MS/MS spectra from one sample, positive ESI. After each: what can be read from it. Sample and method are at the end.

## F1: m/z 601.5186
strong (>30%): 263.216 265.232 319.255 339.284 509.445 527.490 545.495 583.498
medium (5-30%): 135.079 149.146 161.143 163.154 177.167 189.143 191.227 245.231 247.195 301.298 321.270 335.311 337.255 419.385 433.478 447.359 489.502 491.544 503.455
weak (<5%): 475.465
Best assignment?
Tentative composition C39H69O4+. RT = 22.6 min

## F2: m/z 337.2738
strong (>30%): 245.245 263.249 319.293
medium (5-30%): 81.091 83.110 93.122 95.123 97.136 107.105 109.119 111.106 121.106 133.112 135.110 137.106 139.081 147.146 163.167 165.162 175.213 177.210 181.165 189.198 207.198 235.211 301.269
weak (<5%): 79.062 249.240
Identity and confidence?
Tentative composition C21H37O3+. A better scan would help confirm this. RT = 22.6 min

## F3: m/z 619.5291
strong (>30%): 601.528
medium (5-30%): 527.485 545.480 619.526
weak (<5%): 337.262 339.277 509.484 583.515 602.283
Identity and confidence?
Composition C39H71O5+; not identified further. A better scan would help confirm this. Much of the strong signal is not assigned to this ion. RT = 22.6 min

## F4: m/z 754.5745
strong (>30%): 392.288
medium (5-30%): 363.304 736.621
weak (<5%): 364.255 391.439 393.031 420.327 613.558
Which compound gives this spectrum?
Composition C43H81NO7P+; not identified further. A better scan would help confirm this. RT = 22.7 min

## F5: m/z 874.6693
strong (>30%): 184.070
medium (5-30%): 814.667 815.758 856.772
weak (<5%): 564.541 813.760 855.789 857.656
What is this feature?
Tentative composition C52H93NO7P+. RT = 22.7 min

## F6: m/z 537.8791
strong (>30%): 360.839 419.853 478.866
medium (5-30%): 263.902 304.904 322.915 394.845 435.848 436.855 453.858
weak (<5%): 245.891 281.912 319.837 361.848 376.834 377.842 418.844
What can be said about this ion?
Likely inorganic or metal-containing ion. (p = 0.80). RT = 22.8 min

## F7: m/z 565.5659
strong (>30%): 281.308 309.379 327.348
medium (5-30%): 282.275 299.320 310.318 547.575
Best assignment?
Composition C36H73N2O2+; not identified further. A better scan would help confirm this. RT = 22.9 min

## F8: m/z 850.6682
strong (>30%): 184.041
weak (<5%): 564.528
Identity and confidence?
Tentative composition C50H93NO7P+. RT = 23.0 min

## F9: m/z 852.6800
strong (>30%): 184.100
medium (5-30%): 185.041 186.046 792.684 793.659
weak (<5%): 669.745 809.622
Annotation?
Tentative composition C50H95NO7P+. A better scan would help confirm this. RT = 23.0 min

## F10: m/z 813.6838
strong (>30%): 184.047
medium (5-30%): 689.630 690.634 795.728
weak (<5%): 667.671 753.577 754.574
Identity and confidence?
Tentative composition C47H94N2O6P+. RT = 23.0 min

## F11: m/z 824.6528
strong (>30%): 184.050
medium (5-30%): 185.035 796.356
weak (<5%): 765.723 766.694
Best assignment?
Composition C48H91NO7P+; not identified further. Likely class: Glycerophospholipids. A better scan would help confirm this. (p = 0.90). RT = 23.1 min

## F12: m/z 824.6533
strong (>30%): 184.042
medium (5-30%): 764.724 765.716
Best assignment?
Tentative composition C48H91NO7P+. A better scan would help confirm this. RT = 23.1 min

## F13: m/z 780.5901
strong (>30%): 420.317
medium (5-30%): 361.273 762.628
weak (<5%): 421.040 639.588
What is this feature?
Tentative composition C45H83NO7P+. (p = 0.73). RT = 23.1 min.
Annotated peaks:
  361.273: C23H37O3+

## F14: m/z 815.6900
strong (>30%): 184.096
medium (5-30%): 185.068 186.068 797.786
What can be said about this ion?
Tentative composition C47H94N2O6P+. What was isolated is the M+2 isotope of that ion. (p = 0.51). RT = 23.3 min

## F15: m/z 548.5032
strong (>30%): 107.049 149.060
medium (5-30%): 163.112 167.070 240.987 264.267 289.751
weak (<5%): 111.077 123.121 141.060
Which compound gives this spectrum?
[M+NH4]+ of C35H62O3; probably Irganox 1076, CCCCCCCCCCCCCCCCCCOC(=O)CCc1cc(C(C)(C)C)c(O)c(C(C)(C)C)c1 or a near isomer. (p = 0.80). RT = 23.5 min.
Possible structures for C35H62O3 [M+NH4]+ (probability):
  Irganox 1076, CCCCCCCCCCCCCCCCCCOC(=O)CCc1cc(C(C)(C)C)c(O)c(C(C)(C)C)c1, p=0.80
  none of these, p=0.20
Annotated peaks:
  264.267: C18H34N+
  167.070: C9H11O3+
  163.112: C11H15O+
  149.060: C9H9O2+
  107.049: C7H7O+

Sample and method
Instrument: LTQ Velos ETD
Run type: pooled QC
Method: LC-MS/MS lipidomics positive mode
Data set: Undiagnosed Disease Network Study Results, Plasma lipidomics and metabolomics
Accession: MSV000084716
